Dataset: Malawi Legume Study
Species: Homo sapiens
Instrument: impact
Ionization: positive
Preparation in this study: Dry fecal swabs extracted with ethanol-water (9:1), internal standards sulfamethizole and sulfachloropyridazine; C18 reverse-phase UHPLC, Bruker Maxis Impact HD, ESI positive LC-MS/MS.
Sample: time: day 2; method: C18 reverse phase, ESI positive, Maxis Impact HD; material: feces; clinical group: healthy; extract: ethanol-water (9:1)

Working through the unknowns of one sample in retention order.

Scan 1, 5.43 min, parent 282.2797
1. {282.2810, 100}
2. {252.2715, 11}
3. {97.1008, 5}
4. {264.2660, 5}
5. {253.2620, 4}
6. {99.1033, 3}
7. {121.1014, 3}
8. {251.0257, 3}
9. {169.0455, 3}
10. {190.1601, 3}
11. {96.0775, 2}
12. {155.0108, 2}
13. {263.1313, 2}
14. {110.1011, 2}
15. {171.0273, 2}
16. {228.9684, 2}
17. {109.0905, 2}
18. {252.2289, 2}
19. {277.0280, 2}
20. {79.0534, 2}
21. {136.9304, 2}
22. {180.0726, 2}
Ion formula probably C18H36NO+.

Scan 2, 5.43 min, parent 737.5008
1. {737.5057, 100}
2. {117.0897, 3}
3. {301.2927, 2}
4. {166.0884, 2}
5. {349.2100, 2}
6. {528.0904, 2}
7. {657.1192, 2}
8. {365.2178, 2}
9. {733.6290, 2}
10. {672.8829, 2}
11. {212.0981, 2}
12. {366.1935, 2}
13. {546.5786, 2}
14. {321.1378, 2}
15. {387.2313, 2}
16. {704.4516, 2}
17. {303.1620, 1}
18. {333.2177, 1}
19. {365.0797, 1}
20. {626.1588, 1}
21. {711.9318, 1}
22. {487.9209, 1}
Ion formula probably C36H74NaO13+. Another ion of the same compound would help confirm this.

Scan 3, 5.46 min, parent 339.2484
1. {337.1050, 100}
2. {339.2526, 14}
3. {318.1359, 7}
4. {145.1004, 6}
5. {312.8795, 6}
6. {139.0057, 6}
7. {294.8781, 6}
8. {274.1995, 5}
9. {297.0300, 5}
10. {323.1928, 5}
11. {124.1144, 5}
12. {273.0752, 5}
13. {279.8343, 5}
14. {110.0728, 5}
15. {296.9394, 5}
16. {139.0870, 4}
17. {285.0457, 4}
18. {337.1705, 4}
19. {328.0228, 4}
Ion formula probably C18H36NaO4+. A better scan would help confirm this. Much of the strong signal is not assigned to this ion.

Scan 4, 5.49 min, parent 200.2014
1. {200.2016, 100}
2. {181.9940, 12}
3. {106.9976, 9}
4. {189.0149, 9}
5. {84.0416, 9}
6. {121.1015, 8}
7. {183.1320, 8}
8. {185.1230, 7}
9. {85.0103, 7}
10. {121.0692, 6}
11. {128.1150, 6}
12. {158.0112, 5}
Ion formula probably C12H26NO+.

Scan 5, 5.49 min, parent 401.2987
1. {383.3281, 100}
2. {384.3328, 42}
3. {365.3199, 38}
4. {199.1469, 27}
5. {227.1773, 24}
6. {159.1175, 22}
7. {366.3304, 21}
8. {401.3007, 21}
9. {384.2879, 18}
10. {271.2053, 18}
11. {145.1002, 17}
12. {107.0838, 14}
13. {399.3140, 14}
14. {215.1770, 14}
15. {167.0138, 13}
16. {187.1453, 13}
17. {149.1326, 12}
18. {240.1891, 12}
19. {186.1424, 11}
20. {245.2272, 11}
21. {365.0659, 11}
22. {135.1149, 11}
Fragments with one fitting formula: 159.1175 C12H15+, 149.1326 C11H17+.

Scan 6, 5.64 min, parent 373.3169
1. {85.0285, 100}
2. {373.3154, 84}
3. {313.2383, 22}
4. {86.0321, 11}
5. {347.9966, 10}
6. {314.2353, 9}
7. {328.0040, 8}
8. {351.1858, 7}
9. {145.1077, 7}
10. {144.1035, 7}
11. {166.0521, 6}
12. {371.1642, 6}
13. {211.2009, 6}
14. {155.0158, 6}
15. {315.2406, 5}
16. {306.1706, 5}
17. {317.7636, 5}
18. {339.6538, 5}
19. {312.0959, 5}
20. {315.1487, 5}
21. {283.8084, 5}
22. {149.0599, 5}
Fragments with one fitting formula: 145.1077 C5H13N4O+, 85.0285 C4H5O2+.

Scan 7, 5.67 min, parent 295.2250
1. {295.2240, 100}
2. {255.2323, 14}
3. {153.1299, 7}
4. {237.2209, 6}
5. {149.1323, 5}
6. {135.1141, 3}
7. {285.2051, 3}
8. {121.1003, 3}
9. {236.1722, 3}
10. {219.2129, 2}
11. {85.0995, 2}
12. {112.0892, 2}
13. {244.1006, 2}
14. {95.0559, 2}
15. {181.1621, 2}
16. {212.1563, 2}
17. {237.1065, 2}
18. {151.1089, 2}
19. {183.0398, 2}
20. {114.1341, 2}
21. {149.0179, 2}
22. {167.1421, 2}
Fragments with one fitting formula: 149.1323 C11H17+.

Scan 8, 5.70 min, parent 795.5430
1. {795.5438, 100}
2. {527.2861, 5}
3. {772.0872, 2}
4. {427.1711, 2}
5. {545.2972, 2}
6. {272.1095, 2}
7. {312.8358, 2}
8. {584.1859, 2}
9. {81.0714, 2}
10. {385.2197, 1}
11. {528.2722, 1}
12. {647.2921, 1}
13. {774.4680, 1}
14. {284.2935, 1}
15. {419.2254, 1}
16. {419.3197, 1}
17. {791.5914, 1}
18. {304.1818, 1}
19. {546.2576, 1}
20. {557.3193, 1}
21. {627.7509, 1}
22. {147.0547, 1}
Composition C39H80NaO14+; not identified further. Another ion of the same compound would help confirm this.

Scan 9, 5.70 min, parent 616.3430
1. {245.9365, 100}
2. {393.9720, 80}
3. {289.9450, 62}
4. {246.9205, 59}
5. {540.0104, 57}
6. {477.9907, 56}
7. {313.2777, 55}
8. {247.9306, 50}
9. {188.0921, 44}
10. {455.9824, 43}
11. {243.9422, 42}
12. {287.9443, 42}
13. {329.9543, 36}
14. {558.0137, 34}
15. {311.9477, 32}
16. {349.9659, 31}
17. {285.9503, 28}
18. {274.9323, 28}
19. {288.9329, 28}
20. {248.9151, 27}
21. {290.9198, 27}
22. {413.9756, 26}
Ion formula probably C27H55NO12P+. A better scan would help confirm this. Much of the strong signal is not assigned to this ion.

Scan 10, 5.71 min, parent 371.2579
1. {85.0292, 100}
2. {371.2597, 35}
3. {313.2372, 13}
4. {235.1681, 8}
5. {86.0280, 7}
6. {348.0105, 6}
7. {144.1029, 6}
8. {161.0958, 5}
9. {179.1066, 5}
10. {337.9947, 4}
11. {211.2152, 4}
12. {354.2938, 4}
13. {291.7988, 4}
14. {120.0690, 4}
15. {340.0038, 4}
Ion formula probably C24H35O3+. A better scan would help confirm this.
Fragment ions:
  m/z 85.0292 C4H5O2+
  m/z 161.0958 C11H13O+
  m/z 179.1066 C11H15O2+
  m/z 235.1681 C15H23O2+
  m/z 371.2597 C24H35O3+ (precursor)

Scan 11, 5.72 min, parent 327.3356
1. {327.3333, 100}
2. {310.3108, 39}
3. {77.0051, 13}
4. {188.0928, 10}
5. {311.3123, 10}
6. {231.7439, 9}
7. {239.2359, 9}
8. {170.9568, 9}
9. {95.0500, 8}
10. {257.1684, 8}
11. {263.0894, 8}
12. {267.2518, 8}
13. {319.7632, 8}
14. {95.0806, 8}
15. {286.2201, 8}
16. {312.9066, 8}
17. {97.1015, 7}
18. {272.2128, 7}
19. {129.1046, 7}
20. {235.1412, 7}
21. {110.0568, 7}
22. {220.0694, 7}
Fragments with one fitting formula: 97.1015 C7H13+, 95.0500 C6H7O+.

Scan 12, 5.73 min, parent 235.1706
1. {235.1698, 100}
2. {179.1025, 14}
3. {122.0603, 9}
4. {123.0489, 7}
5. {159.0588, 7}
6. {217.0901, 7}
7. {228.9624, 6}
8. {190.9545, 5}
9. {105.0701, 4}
Ion formula probably C15H23O2+. A better scan would help confirm this.

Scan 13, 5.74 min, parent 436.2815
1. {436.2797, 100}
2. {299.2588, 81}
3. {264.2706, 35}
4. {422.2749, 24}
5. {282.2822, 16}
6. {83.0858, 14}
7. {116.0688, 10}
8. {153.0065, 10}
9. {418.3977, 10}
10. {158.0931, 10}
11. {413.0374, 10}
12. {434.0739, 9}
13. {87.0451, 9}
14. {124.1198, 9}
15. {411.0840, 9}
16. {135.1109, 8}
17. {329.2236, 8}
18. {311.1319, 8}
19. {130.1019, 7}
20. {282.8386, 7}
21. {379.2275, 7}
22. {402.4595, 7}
Ion formula probably C21H43NO6P+. A better scan would help confirm this.
Fragment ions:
  m/z 83.0858 C6H11+
  m/z 87.0451 C4H7O2+
  m/z 264.2706 C18H34N+
  m/z 299.2588 C18H35O3+
  m/z 329.2236 C18H34O3P+
  m/z 436.2797 C21H43NO6P+ (precursor)

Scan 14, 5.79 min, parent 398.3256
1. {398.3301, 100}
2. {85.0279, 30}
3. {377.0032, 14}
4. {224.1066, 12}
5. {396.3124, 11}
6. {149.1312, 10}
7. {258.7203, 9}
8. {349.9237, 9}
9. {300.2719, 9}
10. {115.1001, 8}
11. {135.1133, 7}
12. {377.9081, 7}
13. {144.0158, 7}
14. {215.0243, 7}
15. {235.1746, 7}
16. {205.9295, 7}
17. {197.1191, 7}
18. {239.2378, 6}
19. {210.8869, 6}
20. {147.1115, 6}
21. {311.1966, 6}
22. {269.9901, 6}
Ion formula probably C23H44NO4+. A better scan would help confirm this.

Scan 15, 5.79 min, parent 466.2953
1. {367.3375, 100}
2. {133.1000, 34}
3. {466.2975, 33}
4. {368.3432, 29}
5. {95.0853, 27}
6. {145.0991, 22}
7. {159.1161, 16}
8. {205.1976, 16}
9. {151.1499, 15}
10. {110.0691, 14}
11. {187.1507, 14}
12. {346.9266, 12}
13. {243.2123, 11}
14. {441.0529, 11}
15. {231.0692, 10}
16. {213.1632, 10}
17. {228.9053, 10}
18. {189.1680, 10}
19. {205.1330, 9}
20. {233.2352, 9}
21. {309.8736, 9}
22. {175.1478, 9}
Composition C22H45NO7P+; not identified further. A better scan would help confirm this. Much of the strong signal is not assigned to this ion.

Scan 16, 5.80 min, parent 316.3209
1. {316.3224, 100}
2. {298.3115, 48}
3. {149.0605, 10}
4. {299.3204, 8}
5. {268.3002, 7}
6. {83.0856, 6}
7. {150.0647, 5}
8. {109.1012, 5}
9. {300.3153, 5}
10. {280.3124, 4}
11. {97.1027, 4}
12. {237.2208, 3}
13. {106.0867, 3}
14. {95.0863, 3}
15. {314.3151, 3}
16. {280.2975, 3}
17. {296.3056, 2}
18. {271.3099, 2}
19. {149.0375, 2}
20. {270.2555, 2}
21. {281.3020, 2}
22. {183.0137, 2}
Ion C19H42NO2+, likely [M+H]+ of C19H41NO2; structure open.
Fragment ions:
  m/z 83.0856 C6H11+
  m/z 95.0863 C7H11+
  m/z 106.0867 C4H12NO2+
  m/z 109.1012 C8H13+
  m/z 268.3002 C18H38N+ (CH4O2 lost)
  m/z 298.3115 C19H40NO+ (H2O lost)
  m/z 316.3224 C19H42NO2+ (precursor)

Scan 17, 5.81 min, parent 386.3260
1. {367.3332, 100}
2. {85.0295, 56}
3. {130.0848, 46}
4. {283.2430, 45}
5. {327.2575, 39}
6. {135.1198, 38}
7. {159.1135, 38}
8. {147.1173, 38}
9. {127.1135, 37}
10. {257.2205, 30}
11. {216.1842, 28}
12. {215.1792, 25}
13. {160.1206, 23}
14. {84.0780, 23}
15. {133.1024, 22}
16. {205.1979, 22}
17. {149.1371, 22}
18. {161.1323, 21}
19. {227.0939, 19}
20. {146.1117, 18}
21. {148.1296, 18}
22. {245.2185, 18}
Fragments with one fitting formula: 161.1323 C12H17+, 147.1173 C11H15+, 133.1024 C10H13+, 85.0295 C4H5O2+.

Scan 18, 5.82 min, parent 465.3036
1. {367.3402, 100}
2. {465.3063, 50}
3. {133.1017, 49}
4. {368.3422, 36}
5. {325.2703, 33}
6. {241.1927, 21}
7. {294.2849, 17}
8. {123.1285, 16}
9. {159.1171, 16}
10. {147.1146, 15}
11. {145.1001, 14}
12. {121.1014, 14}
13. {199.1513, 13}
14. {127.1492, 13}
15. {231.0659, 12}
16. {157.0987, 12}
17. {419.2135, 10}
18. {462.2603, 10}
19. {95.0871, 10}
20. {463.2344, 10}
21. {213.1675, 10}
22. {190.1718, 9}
Ion formula probably C27H45O4S+.

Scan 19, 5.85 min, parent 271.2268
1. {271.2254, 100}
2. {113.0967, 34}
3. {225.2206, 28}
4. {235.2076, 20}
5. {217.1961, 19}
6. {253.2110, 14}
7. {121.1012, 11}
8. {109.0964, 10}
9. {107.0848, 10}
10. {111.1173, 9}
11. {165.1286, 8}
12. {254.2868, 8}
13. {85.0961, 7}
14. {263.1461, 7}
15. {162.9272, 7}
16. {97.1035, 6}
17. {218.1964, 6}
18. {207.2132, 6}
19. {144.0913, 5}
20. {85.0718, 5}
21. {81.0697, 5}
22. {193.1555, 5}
Composition C16H31O3+; not identified further. A better scan would help confirm this.

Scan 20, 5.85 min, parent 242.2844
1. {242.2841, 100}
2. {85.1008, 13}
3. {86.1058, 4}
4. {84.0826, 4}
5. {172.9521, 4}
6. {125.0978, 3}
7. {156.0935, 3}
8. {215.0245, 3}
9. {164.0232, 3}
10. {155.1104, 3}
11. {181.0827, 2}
Composition C16H36N+; not identified further.

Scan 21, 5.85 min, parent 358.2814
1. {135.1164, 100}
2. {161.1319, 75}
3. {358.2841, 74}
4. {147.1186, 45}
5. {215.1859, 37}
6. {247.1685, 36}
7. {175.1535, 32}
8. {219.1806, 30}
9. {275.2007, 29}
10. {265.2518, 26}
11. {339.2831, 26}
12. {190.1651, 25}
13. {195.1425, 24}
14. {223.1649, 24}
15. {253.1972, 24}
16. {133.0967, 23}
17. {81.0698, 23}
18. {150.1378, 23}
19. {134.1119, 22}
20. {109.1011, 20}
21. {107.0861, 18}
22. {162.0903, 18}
Fragments with one fitting formula: 135.1164 C10H15+, 133.0967 C5H13N2O2+, 109.1011 C8H13+, 107.0861 C8H11+, 81.0698 C6H9+.

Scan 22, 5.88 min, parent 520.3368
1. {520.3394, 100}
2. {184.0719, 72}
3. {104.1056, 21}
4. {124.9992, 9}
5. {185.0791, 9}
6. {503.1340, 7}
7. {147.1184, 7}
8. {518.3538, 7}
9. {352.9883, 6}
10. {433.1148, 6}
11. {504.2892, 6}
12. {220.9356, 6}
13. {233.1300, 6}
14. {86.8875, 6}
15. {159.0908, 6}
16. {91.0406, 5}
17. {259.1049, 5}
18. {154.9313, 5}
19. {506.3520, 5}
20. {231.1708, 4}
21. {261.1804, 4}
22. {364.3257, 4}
Composition C26H51NO7P+; not identified further. A better scan would help confirm this.
